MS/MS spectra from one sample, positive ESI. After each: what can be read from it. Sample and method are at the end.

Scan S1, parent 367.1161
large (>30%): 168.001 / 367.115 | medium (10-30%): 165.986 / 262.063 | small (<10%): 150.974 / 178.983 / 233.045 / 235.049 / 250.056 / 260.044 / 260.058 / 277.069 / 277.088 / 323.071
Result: Candidate ion formulas, none certain: C13H23N2O8S+ 0.28. The spectrum may be mixed. Eluted at 392 s.

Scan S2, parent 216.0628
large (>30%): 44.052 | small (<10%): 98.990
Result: The ion is C5H15NO6P+. This ion alone may not settle the call. Much of the strong signal is not assigned to this ion. Eluted at 383 s.

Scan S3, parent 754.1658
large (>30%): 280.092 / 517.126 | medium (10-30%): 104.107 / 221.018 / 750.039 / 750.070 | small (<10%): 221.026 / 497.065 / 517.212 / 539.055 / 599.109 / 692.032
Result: Low-mass fragments fit 104.107 C5H14NO+. Possible markers: 104.107 (choline). Candidate ion formulas, none certain: C39H33NO13P+ 0.25; C28H36NO23+ 0.19. Eluted at 388 s.

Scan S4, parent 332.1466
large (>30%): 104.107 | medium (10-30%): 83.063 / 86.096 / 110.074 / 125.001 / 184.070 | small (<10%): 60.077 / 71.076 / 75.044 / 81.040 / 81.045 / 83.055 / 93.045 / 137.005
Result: Low-mass fragments fit 104.107 C5H14NO+, 86.096 C5H12N+, 81.045 C4H5N2+, 75.044 C3H7O2+. Possible markers: 104.107 (choline). Eluted at 386 s.

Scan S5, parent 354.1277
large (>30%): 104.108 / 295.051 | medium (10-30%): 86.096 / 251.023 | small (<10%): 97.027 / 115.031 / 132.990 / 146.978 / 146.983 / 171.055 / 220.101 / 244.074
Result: Tentative composition C11H26NNaO8P+. This ion alone may not settle the call. Much of the strong signal is not assigned to this ion. Eluted at 386 s.

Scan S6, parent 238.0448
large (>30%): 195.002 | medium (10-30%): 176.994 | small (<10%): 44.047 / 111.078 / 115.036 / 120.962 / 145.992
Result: Tentatively glycerol-3-phosphoethanolamine, NCCOP(=O)(O)OCC(O)CO (C5H14NO6P, [M+Na]+). Likely class: Glycerophospholipids. (p = 0.61). Eluted at 383 s.
Peaks: 115.036 = C3H8NaO3+ loss of C2H6NO3P | 195.002 = C3H9NaO6P+ loss of C2H5N
Chance of each structure for C5H14NO6P [M+Na]+: glycerol-3-phosphoethanolamine, NCCOP(=O)(O)OCC(O)CO (0.61) | something else (0.39)

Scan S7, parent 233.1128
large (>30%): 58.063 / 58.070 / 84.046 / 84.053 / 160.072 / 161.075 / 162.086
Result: Tentative composition C9H17N2O5+. A better scan would help confirm this. The spectrum may be mixed. Eluted at 397 s.

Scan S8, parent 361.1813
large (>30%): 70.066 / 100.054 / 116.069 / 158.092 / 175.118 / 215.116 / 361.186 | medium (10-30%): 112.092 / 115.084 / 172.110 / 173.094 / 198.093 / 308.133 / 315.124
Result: Low-mass fragments fit 116.069 C5H10NO2+, 70.066 C4H8N+. Possible markers: 70.066 (proline immonium). Eluted at 389 s.

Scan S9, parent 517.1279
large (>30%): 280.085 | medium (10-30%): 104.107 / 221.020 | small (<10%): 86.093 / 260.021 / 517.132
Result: Low-mass fragments fit 104.107 C5H14NO+. Possible markers: 104.107 (choline). Candidate ion formulas, none certain: C20H25N2O14+ 0.08. Eluted at 383 s.

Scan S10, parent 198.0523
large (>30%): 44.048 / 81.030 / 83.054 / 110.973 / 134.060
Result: The ion is C5H13NO5P+. This ion alone may not settle the call. Much of the strong signal is not assigned to this ion. Eluted at 389 s.

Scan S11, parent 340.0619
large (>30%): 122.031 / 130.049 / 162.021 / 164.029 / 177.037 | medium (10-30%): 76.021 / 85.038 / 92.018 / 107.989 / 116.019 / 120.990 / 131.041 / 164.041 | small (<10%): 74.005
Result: Mass differences fit C6H8O6 to 164.029. Eluted at 387 s.

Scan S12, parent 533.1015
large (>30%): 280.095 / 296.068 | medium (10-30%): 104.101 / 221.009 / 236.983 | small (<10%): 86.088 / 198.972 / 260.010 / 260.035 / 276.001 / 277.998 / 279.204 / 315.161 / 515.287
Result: Candidate ion formulas, none certain: C15H27N4O13P2+ 0.13. Eluted at 383 s.

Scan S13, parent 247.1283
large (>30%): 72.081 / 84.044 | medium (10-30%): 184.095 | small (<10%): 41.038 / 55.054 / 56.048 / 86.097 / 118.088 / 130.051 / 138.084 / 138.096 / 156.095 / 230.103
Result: Tentatively gamma-glutamylvaline, CC(C)C(NC(=O)CCC(N)C(=O)O)C(=O)O (C10H18N2O5, [M+H]+). Likely class: Carboxylic acids and derivatives. (p = 0.70). Eluted at 383 s.
Peaks: 55.054 = C4H7+ loss of C6H12N2O5 | 72.081 = C4H10N+ loss of C6H9NO5 | 84.044 = C4H6NO+ loss of C6H13NO4 | 86.097 = C5H12N+ loss of C5H7NO5 | 130.051 = C5H8NO3+ loss of C5H11NO2 | 184.095 = C9H14NO3+ loss of CH5NO2 | 230.103 = C10H16NO5+ loss of NH3
Chance of each structure for C10H18N2O5 [M+H]+: gamma-glutamylvaline, CC(C)C(NC(=O)CCC(N)C(=O)O)C(=O)O (0.70) | 2-amino-5-[[(1S)-1-carboxybutyl]amino]-5-oxopentanoic acid, CCCC(NC(=O)CCC(N)C(=O)O)C(=O)O (0.04) | something else (0.26)

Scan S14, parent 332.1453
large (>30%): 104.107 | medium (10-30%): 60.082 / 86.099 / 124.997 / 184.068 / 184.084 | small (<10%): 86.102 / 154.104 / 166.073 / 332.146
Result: Low-mass fragments fit 104.107 C5H14NO+, 60.082 C3H10N+. Possible markers: 104.107 (choline). Eluted at 390 s.

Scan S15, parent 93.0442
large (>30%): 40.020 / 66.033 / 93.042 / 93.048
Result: Ion C5H5N2+, likely [M+H]+ of C5H4N2; structure open. A better scan would help confirm this. (p = 0.80). Eluted at 392 s.
Peaks: 66.033 = C4H4N+ loss of HCN

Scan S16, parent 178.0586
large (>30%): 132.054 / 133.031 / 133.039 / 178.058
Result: [M+Na]+ of C6H9N3O2; a weak lead is histidine, NC(Cc1c[nH]cn1)C(=O)O or something close to it. Eluted at 384 s.

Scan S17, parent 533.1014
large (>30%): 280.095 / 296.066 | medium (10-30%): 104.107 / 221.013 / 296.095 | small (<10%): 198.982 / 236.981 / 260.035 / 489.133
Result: Low-mass fragments fit 104.107 C5H14NO+. Possible markers: 104.107 (choline). Candidate ion formulas, none certain: C22H26N2NaO8S2+ 0.11. Eluted at 388 s.

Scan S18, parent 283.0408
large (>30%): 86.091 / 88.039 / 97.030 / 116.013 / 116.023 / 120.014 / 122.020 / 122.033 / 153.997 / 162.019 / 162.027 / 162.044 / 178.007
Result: Tentatively n-monoacetylcystine, CC(=O)NC(CSSCC(N)C(=O)O)C(=O)O (C8H14N2O5S2, [M+H]+). Likely class: Carboxylic acids and derivatives. A better scan would help confirm this. (p = 0.53). Eluted at 389 s.
Peaks: 88.039 = C3H6NO2+ loss of C5H9NO3S2
Chance of each structure for C8H14N2O5S2 [M+H]+: n-monoacetylcystine, CC(=O)NC(CSSCC(N)C(=O)O)C(=O)O (0.53) | something else (0.47)

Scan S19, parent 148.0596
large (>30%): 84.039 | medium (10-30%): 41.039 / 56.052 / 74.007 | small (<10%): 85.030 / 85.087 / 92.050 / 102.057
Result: The ion is C5H10NO4+. A better scan would help confirm this. Much of the strong signal is not assigned to this ion. Eluted at 396 s.

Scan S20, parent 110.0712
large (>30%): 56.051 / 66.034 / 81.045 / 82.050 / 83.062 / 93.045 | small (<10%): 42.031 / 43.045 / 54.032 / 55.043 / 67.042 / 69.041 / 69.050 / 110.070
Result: Ion C5H8N3+, likely [M+H]+ of C5H7N3; structure open. (p = 0.87). Eluted at 384 s.
Peaks: 56.051 = C3H6N+ loss of C2H2N2 | 66.034 = C4H4N+ loss of CH4N2 | 81.045 = C4H5N2+ loss of CH3N | 93.045 = C5H5N2+ loss of NH3 | 110.070 = C5H8N3+ precursor

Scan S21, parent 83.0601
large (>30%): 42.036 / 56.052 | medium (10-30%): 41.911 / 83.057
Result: Tentative composition C4H7N2+. Much of the strong signal is not assigned to this ion. Eluted at 384 s.

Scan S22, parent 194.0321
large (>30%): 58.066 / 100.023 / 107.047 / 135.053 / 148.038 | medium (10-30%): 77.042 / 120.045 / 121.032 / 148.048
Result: The ion is C6H9KN3O2+. This ion alone may not settle the call. Much of the strong signal is not assigned to this ion. Eluted at 390 s.

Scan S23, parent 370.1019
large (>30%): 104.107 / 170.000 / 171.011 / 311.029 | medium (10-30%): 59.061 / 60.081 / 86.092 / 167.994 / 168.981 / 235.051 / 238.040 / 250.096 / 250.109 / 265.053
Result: Tentative composition C11H26KNO8P+. This ion alone may not settle the call. (p = 0.57). Eluted at 387 s.
Peaks: 60.081 = C3H10N+ | 104.107 = C5H14NO+ | 235.051 = C7H17KO4P+ loss of C4H9NO4 | 250.096 = C8H22KNO3P+ loss of C3H4O5 | 311.029 = C8H17KO8P+ loss of C3H9N

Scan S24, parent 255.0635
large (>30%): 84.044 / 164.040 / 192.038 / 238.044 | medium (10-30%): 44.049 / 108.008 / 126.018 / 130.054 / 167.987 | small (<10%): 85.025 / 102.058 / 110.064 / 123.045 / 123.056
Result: Ion C7H15N2O6S+, likely [M+H]+ of C7H14N2O6S; structure open. Likely class: Carboxylic acids and derivatives. (p = 0.74). Eluted at 395 s.
Peaks: 44.049 = C2H6N+ | 84.044 = C4H6NO+ loss of C3H9NO5S | 123.056 = C6H7N2O+ loss of CH8O5S | 126.018 = C5H4NO3+ loss of C2H11NO3S
Chance of each structure for C7H14N2O6S [M+H]+: Glutaurine, NC(CCC(=O)NCCS(=O)(=O)O)C(=O)O (0.38) | 5-amino-5-oxo-2-(2-sulfoethylamino)pentanoic acid, NC(=O)CCC(NCCS(=O)(=O)O)C(=O)O (0.04) | 4-amino-5-oxo-5-(2-sulfoethylamino)pentanoic acid, NC(CCC(=O)O)C(=O)NCCS(=O)(=O)O (0.04) | something else (0.54)

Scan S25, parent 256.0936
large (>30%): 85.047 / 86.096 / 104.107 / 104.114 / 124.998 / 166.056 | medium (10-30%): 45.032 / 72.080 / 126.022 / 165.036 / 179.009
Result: The ion is C8H19NO6P+. A better scan would help confirm this. (p = 0.94). Eluted at 397 s.
Peaks: 45.032 = C2H5O+ | 72.080 = C4H10N+ loss of C4H9O6P | 86.096 = C5H12N+ loss of C3H7O6P | 104.107 = C5H14NO+ loss of C3H5O5P | 124.998 = C2H6O4P+ loss of C6H13NO2 | 179.009 = C5H8O5P+ loss of C3H11NO
Chance of each structure for C8H18NO6P [M+H]+: C[N+](C)(C)CCOP(=O)([O-])OCC(=O)CO (in silico) (0.09) | CC(OP(=O)([O-])OCC[N+](C)(C)C)C(=O)O (in silico) (0.03) | something else (0.88)

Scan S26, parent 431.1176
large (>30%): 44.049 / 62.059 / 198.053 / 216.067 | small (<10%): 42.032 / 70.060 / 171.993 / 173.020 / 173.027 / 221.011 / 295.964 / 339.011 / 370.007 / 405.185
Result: Tentative composition C10H29N2O12P2+. (p = 0.84). Eluted at 386 s.
Peaks: 44.049 = C2H6N+ | 62.059 = C2H8NO+ | 198.053 = C5H13NO5P+

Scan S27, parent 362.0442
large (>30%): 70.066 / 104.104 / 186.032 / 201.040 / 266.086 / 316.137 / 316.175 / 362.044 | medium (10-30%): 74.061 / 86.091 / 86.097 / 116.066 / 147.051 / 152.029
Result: Low-mass fragments fit 86.097 C5H12N+, 70.066 C4H8N+. Possible markers: 70.066 (proline immonium). Eluted at 389 s.

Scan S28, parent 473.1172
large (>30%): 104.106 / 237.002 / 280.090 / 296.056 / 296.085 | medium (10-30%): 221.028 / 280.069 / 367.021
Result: Low-mass fragments fit 104.106 C5H14NO+. Possible markers: 104.106 (choline). Candidate ion formulas, none certain: C14H27N4O10P2+ 0.14. The spectrum may be mixed. Eluted at 392 s.

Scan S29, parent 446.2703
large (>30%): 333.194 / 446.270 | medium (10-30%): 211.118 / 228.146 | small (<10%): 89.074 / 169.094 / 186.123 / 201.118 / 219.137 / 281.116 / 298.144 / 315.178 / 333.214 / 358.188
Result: No confident match or formula. Eluted at 386 s.

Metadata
Species: Homo sapiens
Acquired on: ABI Sciex 6600 TripleTOF
Run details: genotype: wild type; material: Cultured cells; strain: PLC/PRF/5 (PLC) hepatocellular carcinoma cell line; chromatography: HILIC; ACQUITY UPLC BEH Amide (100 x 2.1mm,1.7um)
Data set: A Mammalian Conserved Circular RNA CircLARP2 Regulates Hepatocellular Carcinoma Metastasis and Lipid Metabolism (Part 1)
